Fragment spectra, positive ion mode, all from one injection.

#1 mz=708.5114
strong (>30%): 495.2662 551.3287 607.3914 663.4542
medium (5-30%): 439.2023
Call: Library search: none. Formula candidates: C44H71NO4P+ (score 0.15, explains 84%). Precursor loses C2H7N to 663.4542. RT = 8.2 min

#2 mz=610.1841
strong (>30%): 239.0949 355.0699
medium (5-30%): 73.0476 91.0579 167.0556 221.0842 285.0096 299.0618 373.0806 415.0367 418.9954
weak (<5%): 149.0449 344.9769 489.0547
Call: Likely siloxane background ion. RT = 8.2 min

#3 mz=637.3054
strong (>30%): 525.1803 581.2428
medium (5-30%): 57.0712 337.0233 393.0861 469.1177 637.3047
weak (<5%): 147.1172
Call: Ion formula probably C37H41N4O6+. This scan alone may not settle the call. RT = 8.2 min

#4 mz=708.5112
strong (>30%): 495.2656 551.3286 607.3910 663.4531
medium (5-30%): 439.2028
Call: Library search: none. Formula candidates: C46H66N3O3+ (score 0.16, explains 86%). Precursor loses C2H7N to 663.4531. RT = 8.2 min

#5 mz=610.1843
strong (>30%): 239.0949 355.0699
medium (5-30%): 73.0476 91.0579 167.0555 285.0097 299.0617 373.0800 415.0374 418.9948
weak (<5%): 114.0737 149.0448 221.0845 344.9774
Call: Likely siloxane background ion. RT = 8.2 min

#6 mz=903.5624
strong (>30%): 565.2435 [C33H33N4O5+] 607.2544 [C35H35N4O6+] 625.2646 [C35H37N4O7+] 903.5600 [C55H75N4O7+ precursor]
medium (5-30%): 473.2329 503.2421 [C31H35O6+] 515.2431 521.2561 [C32H33N4O3+] 531.2404 [C33H31N4O3+] 537.2495 [C32H33N4O4+] 538.2585 [C34H36NO5+] 547.2371 575.2668 [C35H35N4O4+] 581.2751 [C34H37N4O5+] 591.2604 [C35H35N4O5+] 593.2637 [C36H37N2O6+] 606.2470 624.2586 [C35H36N4O7+•] 885.5519 [C55H73N4O6+]
weak (<5%): 564.2252 623.2443 745.9602
Call: Tentatively C=Cc1c(C)c2cc3nc(c4c5nc(cc6[nH]c(cc1[nH]2)c(C)c6CC)C(C)=C5C(=O)OC4(O)C(=O)OC)C(CCC(=O)OCC=C(C)CCCC(C)CCCC(C)CCCC(C)C)C3C or a related isomer (C55H74N4O7, [M+H]+). Likely class: Tetrapyrroles and derivatives. RT = 8.2 min.
Candidates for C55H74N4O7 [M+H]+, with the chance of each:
- C=Cc1c(C)c2cc3nc(c4c5nc(cc6[nH]c(cc1[nH]2)c(C)c6CC)C(C)=C5C(=O)OC4(O)C(=O)OC)C(CCC(=O)OCC=C(C)CCCC(C)CCCC(C)CCCC(C)C)C3C 0.60
- not listed 0.40

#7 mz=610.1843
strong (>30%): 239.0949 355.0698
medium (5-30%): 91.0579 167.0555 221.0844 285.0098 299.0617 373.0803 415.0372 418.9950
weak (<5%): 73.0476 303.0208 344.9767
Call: Likely siloxane background ion. RT = 8.2 min

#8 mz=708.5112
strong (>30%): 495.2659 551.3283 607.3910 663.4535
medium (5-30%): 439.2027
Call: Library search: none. Formula candidates: C46H66N3O3+ (score 0.18, explains 93%). Precursor loses C2H7N to 663.4535. RT = 8.2 min

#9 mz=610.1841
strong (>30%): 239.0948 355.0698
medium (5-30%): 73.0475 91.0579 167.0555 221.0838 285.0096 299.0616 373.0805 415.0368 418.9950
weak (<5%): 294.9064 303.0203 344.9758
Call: Likely siloxane background ion. RT = 8.2 min

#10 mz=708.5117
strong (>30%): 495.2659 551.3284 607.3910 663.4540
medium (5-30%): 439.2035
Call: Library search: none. Formula candidates: C44H71NO4P+ (score 0.15, explains 94%). Precursor loses C2H7N to 663.4540. RT = 8.2 min

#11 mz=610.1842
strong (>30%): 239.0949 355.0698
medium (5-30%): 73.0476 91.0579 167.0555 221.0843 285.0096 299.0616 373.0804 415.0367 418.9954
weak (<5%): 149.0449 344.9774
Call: Likely siloxane background ion. RT = 8.3 min

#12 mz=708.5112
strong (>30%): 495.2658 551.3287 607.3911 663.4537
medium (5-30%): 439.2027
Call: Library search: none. Formula candidates: C46H66N3O3+ (score 0.09, explains 100%). Precursor loses C2H7N to 663.4537. RT = 8.3 min

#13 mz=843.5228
strong (>30%): 843.5219 [C46H76NaO12+ precursor]
medium (5-30%): 347.2190 [C19H32NaO4+] 519.2924 [C27H44NaO8+] 565.3163
weak (<5%): 81.0704 91.0395 [C3H7O3+] 503.2438 521.2578 565.2376 615.4879 617.5050 681.4644 759.4257
Call: Ion formula probably C46H76NaO12+. RT = 8.3 min

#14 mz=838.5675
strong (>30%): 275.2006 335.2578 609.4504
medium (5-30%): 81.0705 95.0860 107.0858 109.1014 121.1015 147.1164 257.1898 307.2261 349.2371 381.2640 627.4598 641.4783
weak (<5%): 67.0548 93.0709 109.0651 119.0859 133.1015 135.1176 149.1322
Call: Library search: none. No formula scored well. By mass alone: 147.1164 C11H15+, 121.1015 C9H13+, 109.1014 C8H13+, 107.0858 C8H11+, 95.0860 C7H11+, 81.0705 C6H9+. RT = 8.3 min

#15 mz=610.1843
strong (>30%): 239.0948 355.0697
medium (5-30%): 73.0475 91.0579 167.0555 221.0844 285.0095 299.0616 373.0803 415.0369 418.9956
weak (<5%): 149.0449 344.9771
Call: Likely siloxane background ion. RT = 8.3 min

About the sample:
Sample origin: Clusia rosea
MS platform: Orbitrap Fusion
Study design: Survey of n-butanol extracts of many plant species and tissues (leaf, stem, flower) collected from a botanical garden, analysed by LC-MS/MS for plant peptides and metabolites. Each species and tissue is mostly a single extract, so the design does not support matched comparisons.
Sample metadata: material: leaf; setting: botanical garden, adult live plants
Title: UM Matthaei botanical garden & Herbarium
